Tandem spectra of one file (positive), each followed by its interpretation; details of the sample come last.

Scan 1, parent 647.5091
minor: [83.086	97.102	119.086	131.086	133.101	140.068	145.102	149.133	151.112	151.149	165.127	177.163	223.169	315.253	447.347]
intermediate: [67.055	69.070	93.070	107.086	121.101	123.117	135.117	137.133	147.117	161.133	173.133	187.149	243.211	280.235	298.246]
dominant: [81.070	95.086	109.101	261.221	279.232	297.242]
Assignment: Formula candidates: C36H71O9+, score 0.83. If right, neutral C36H70O9, [M+H]+. If C36H71O9+: main product ions: 297.242 C18H33O3+, 279.232 C18H31O2+, 261.221 C18H29O+, 243.211 C18H27+, 187.149 C14H19+, 173.133 C13H17+, 161.133 C12H17+, 147.117 C11H15+, 137.133 C10H17+, 135.117 C10H15+, 123.117 C9H15+, 121.101 C9H13+, 109.101 C8H13+, 107.086 C8H11+, 95.086 C7H11+, 93.070 C7H9+, 81.070 C6H9+, 69.070 C5H9+, 67.055 C5H7+. Elutes at 2.4 min.

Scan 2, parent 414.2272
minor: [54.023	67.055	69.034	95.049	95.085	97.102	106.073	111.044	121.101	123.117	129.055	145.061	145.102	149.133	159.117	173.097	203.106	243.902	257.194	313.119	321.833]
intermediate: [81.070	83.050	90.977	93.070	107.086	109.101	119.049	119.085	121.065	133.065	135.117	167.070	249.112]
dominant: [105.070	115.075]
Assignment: Ion formula probably C24H32NO5+. Elutes at 2.5 min.
Peak assignments: 249.112 C14H17O4+ (C10H15NO lost) | 167.070 C9H11O3+ | 159.117 C12H15+ | 135.117 C10H15+ | 133.065 C9H9O+ | 123.117 C9H15+ | 121.101 C9H13+ | 121.065 C8H9O+ | 119.085 C9H11+ | 119.049 C8H7O+ | 115.075 C6H11O2+ | 111.044 C6H7O2+ | 109.101 C8H13+ | 107.086 C8H11+ | 105.070 C8H9+ | 95.085 C7H11+ | 95.049 C6H7O+ | 93.070 C7H9+ | 83.050 C5H7O+ | 81.070 C6H9+

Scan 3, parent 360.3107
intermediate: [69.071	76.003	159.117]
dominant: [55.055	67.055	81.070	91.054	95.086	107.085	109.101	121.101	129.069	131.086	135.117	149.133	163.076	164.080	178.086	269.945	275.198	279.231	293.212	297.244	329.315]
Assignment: Ion formula probably C20H42NO4+. Elutes at 2.4 min.
Peak assignments: 297.244 C18H33O3+ (C2H9NO lost) | 279.231 C18H31O2+ (C2H11NO2 lost) | 159.117 C12H15+ | 149.133 C11H17+ | 135.117 C10H15+ | 131.086 C10H11+ | 129.069 C10H9+ | 121.101 C9H13+ | 109.101 C8H13+ | 107.085 C8H11+ | 95.086 C7H11+ | 91.054 C7H7+ | 81.070 C6H9+ | 76.003 CH2NO3+ | 69.071 C5H9+ | 67.055 C5H7+ | 55.055 C4H7+

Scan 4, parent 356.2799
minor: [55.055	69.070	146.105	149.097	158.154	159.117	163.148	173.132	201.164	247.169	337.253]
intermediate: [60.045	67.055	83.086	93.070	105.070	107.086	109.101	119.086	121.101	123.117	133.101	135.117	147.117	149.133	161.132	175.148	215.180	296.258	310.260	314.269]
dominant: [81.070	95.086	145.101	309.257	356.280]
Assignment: Ion formula probably C20H38NO4+. This ion alone may not settle the call. Elutes at 2.4 min.
Peak assignments: 356.280 C20H38NO4+ precursor | 314.269 C18H36NO3+ (C2H2O lost) | 296.258 C18H34NO2+ (C2H4O2 lost) | 175.148 C13H19+ (C7H19NO4 lost) | 173.132 C13H17+ (C7H21NO4 lost) | 163.148 C12H19+ (C8H19NO4 lost) | 161.132 C12H17+ (C8H21NO4 lost) | 159.117 C12H15+ (C8H23NO4 lost) | 158.154 C9H20NO+ (C11H18O3 lost) | 149.133 C11H17+ | 149.097 C10H13O+ | 147.117 C11H15+ | 145.101 C11H13+ | 135.117 C10H15+ | 133.101 C10H13+ | 123.117 C9H15+ | 121.101 C9H13+ | 119.086 C9H11+ | 109.101 C8H13+ | 107.086 C8H11+ | 105.070 C8H9+ | 95.086 C7H11+ | 93.070 C7H9+ | 83.086 C6H11+ | 81.070 C6H9+ | 69.070 C5H9+ | 67.055 C5H7+ | 60.045 C2H6NO+ | 55.055 C4H7+

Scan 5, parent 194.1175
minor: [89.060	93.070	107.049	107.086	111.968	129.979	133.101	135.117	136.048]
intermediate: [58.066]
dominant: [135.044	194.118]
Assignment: [M]+ of C11H16NO2; best candidate, uncertain: (4-carboxyphenyl)methyl-trimethylazanium, C[N+](C)(C)Cc1ccc(C(=O)O)cc1. Elutes at 2.2 min.
Ranked candidates for C11H16NO2 [M]+: (4-carboxyphenyl)methyl-trimethylazanium, C[N+](C)(C)Cc1ccc(C(=O)O)cc1, p=56% | (3-carboxyphenyl)methyl-trimethylazanium, C[N+](C)(C)Cc1cccc(C(=O)O)c1, p=6% | none of these, p=38%
Peak assignments: 194.118 C11H16NO2+ precursor | 135.117 C10H15+ (CHNO2 lost) | 135.044 C8H7O2+ (C3H9N lost) | 107.049 C7H7O+ (C4H9NO lost) | 93.070 C7H9+ (C4H7NO2 lost) | 58.066 C3H8N+ (C8H8O2 lost)

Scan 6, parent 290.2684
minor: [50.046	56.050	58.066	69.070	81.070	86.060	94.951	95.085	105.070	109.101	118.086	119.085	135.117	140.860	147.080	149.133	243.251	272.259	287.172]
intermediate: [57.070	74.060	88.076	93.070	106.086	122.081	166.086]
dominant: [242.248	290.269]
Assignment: Tentatively N,N-bis(2-hydroxyethyl)dodecan-1-amine oxide, CCCCCCCCCCCC[N+]([O-])(CCO)CCO or a related isomer (C16H35NO3, [M+H]+). Class: Organonitrogen compounds. Elutes at 2.3 min.
Ranked candidates for C16H35NO3 [M+H]+: N,N-bis(2-hydroxyethyl)dodecan-1-amine oxide, CCCCCCCCCCCC[N+]([O-])(CCO)CCO, p=29% | none of these, p=71%
Peak assignments: 290.269 C16H36NO3+ precursor | 272.259 C16H34NO2+ (H2O lost) | 242.248 C15H32NO+ (CH4O2 lost) | 149.133 C11H17+ (C5H19NO3 lost) | 122.081 C4H12NO3+ (C12H24 lost) | 119.085 C9H11+ (C7H25NO3 lost) | 118.086 C5H12NO2+ (C11H24O lost) | 106.086 C4H12NO2+ (C12H24O lost) | 95.085 C7H11+ (C9H25NO3 lost) | 93.070 C7H9+ (C9H27NO3 lost) | 88.076 C4H10NO+ | 86.060 C4H8NO+ | 81.070 C6H9+ | 74.060 C3H8NO+ | 69.070 C5H9+ | 58.066 C3H8N+ | 57.070 C4H9+ | 56.050 C3H6N+

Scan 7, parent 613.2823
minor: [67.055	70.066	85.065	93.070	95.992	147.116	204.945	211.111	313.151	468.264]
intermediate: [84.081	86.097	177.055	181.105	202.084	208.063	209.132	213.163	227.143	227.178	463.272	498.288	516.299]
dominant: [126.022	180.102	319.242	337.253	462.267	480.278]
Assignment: Tentatively 3-Sulfocholyltaurine, CC(CCC(=O)NCCS(=O)(=O)O)C1CCC2C3C(O)CC4CC(OS(=O)(=O)O)CCC4(C)C3CC(O)C12C or a related isomer (C26H45NO10S2, [M+NH4]+). Elutes at 2.2 min.
Ranked candidates for C26H45NO10S2 [M+NH4]+: 3-Sulfocholyltaurine, CC(CCC(=O)NCCS(=O)(=O)O)C1CCC2C3C(O)CC4CC(OS(=O)(=O)O)CCC4(C)C3CC(O)C12C, p=28% | CC(CCC(=O)NCCS(=O)(=O)O)C1CCC2C3C(OS(=O)(=O)O)CC4CC(O)CCC4(C)C3CC(O)C12C, p=14% | CC(CCC(=O)NCCS(=O)(=O)O)C1CCC2C3C(O)CC4CC(O)CCC4(C)C3CC(OS(=O)(=O)O)C12C (in silico), p=3% | none of these, p=55%
Peak assignments: 516.299 C26H46NO7S+ (H3NO3S lost) | 468.264 C21H42NO8S+ (C5H7NO2S lost) | 227.143 C16H19O+ | 213.163 C16H21+ | 208.063 C7H14NO4S+ | 180.102 C10H14NO2+ | 177.055 C10H9O3+ | 147.116 C11H15+ | 126.022 C2H8NO3S+ | 86.097 C5H12N+ | 84.081 C5H10N+

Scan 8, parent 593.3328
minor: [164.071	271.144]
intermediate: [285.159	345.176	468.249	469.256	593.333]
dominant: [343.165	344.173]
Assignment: Likely formula C33H44N4O6 ([M+H]+, ion C33H45N4O6+). Elutes at 2.1 min.
Ranked candidates for C33H44N4O6 [M+H]+: CCC1=C(C)C(Cc2[nH]c(C=C3N=C(CC4NC(=O)C(C)C4CC)C(C)=C3CCC(=O)O)c(CCC(=O)O)c2C)NC1=O (in silico), p=16% | none of these, p=84%
Peak assignments: 593.333 C33H45N4O6+ precursor | 468.249 C26H34N3O5+ (C7H11NO lost) | 344.173 C19H24N2O4+• | 343.165 C19H23N2O4+ | 285.159 C17H21N2O2+

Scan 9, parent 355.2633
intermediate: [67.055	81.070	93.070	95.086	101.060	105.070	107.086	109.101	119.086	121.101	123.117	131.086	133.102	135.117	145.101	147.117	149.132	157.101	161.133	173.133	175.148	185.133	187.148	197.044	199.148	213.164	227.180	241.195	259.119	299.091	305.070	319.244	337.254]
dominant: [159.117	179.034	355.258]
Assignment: Losses from the precursor: H2O to 337.254. Low-mass fragments fit 173.133 C13H17+, 161.133 C12H17+, 159.117 C12H15+, 157.101 C12H13+, 149.132 C11H17+, 147.117 C11H15+, 145.101 C11H13+, 135.117 C10H15+, 133.102 C10H13+, 131.086 C10H11+, 123.117 C9H15+, 121.101 C9H13+, 119.086 C9H11+, 109.101 C8H13+, 107.086 C8H11+, 105.070 C8H9+, 101.060 C5H9O2+, 95.086 C7H11+, 93.070 C7H9+, 81.070 C6H9+, 67.055 C5H7+. Elutes at 2.2 min.

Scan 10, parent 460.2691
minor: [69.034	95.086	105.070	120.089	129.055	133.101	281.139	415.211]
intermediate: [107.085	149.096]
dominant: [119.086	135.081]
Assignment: Formula candidates: C26H38NO6+, score 0.79. If C26H38NO6+: assigned ions: 149.096 C10H13O+, 135.081 C9H11O+, 119.086 C9H11+, 107.085 C8H11+, 105.070 C8H9+. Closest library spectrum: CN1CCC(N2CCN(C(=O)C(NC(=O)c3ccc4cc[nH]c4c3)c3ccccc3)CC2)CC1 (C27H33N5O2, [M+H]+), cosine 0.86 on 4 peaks; too weak to name it. Elutes at 2.4 min.

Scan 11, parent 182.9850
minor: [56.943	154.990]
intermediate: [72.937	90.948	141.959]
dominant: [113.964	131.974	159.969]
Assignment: Reads as inorganic or metal-containing ion. Elutes at 2.3 min.

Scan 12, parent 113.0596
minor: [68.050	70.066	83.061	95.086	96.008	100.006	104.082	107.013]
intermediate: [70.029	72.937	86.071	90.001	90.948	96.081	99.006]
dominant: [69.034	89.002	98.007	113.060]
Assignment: Composition C6H9O2+; not identified further. May be an in-source fragment. Elutes at 2.4 min.

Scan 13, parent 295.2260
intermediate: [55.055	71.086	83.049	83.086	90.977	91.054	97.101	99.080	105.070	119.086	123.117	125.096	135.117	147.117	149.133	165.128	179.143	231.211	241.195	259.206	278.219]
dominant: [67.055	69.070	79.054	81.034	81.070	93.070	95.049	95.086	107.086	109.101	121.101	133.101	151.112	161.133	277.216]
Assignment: Likely formula C18H30O3 ([M+H]+, ion C18H31O3+). Class: Fatty Acyls. Elutes at 2.6 min.
Peak assignments: 277.216 C18H29O2+ (H2O lost) | 259.206 C18H27O+ (2 H2O lost) | 241.195 C18H25+ (3 H2O lost) | 231.211 C17H27+ (CH2O2 + H2O lost) | 179.143 C12H19O+ (C6H12O2 lost) | 165.128 C11H17O+ (C7H14O2 lost) | 161.133 C12H17+ (C6H14O3 lost) | 151.112 C10H15O+ (C8H16O2 lost) | 149.133 C11H17+ (C7H14O3 lost) | 147.117 C11H15+ (C7H16O3 lost) | 135.117 C10H15+ (C8H16O3 lost) | 133.101 C10H13+ (C8H18O3 lost) | 125.096 C8H13O+ (C10H18O2 lost) | 123.117 C9H15+ (C9H16O3 lost) | 121.101 C9H13+ (C9H18O3 lost) | 119.086 C9H11+ (C9H20O3 lost) | 109.101 C8H13+ (C10H18O3 lost) | 107.086 C8H11+ (C10H20O3 lost) | 105.070 C8H9+ (C10H22O3 lost) | 99.080 C6H11O+ (C12H20O2 lost) | 97.101 C7H13+ (C11H18O3 lost) | 95.086 C7H11+ | 95.049 C6H7O+ | 93.070 C7H9+ | 91.054 C7H7+ | 83.086 C6H11+ | 83.049 C5H7O+ | 81.070 C6H9+ | 81.034 C5H5O+ | 79.054 C6H7+ | 71.086 C5H11+ | 69.070 C5H9+ | 67.055 C5H7+ | 55.055 C4H7+

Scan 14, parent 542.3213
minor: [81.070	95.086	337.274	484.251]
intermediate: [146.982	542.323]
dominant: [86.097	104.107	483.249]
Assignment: Likely formula C26H50NO7P ([M+Na]+, ion C26H50NNaO7P+). Elutes at 2.5 min.
Peak assignments: 542.323 C26H50NNaO7P+ precursor | 483.249 C23H41NaO7P+ (C3H9N lost) | 146.982 C2H5NaO4P+ | 104.107 C5H14NO+ | 86.097 C5H12N+

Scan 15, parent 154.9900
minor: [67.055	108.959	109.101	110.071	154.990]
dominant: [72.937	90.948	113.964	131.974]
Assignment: Reads as inorganic or metal-containing ion. Elutes at 2.1 min.

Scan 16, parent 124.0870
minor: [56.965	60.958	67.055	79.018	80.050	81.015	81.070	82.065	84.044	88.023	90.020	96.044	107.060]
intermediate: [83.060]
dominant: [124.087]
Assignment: Composition C6H10N3+; not identified further. Elutes at 2.4 min.
